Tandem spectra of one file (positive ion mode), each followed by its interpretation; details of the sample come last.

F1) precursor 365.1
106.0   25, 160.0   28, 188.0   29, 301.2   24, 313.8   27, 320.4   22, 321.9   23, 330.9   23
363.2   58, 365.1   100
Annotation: Tentative composition C20H22NaO5+. This ion alone may not settle the call. Eluted at 1.8 min.

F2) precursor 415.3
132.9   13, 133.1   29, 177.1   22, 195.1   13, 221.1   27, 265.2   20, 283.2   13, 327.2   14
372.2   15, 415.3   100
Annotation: Tentative composition C18H39O10+. Eluted at 3.1 min.

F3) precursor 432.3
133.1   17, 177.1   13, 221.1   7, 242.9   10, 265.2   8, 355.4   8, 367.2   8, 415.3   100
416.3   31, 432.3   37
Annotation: Tentative composition C18H42NO10+. This ion alone may not settle the call. Eluted at 3.1 min.

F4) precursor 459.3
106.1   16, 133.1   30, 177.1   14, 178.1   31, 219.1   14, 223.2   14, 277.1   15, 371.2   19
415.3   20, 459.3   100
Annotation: Tentative composition C20H43O11+. Eluted at 3.2 min.

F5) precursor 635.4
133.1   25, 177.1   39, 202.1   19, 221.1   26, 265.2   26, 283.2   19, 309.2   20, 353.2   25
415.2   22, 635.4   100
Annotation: Likely HO-PEG14-OH, OCCOCCOCCOCCOCCOCCOCCOCCOCCOCCOCCOCCOCCOCCO (C28H58O15, [M+H]+). Eluted at 3.5 min.

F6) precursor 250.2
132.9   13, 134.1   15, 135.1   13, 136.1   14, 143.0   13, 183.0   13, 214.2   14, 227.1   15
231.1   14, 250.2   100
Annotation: Tentative composition C13H25NNaO2+. This ion alone may not settle the call. Eluted at 4.8 min.

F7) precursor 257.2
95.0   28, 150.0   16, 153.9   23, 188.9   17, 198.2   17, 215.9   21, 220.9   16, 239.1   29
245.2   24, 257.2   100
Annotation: Tentative composition C16H26NaO+. This ion alone may not settle the call. Eluted at 7.3 min.

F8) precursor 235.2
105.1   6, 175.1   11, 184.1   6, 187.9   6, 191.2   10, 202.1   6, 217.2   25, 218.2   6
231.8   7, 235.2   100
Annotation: Tentative composition C16H27O+. Eluted at 7.3 min.

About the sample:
Species named by the depositors: Homo sapiens
Acquired on: maXis
Preparation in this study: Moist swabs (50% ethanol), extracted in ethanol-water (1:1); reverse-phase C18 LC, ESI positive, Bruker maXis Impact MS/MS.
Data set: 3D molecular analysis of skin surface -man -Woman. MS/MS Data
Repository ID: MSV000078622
